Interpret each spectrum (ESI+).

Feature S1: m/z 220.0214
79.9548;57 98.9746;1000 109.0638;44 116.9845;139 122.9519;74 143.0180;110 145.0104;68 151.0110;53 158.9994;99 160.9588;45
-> Likely inorganic or metal-containing ion. tR 937 s.

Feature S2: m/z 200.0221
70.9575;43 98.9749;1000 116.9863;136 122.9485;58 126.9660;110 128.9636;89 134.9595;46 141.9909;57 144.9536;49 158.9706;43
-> Likely inorganic or metal-containing ion. tR 908 s.

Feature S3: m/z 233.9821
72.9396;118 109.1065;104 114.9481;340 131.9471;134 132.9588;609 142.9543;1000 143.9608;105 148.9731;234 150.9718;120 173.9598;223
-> Likely inorganic or metal-containing ion. tR 936 s.

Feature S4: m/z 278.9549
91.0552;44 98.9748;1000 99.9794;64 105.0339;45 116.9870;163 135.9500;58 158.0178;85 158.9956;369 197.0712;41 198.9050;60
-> Likely inorganic or metal-containing ion. A better scan would help confirm this. tR 942 s.

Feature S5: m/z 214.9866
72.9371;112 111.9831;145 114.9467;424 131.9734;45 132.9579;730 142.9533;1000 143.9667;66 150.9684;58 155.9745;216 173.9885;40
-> Likely inorganic or metal-containing ion. tR 950 s.

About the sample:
Sample origin: Pseudomonas aeruginosa
MS platform: impact
Sample metadata: medium: SCFM1 artificial sputum medium; setting: static 24-well plate, 37 C; strain: PAO1; porcine gastric mucin: none; time: 72 h
Dataset: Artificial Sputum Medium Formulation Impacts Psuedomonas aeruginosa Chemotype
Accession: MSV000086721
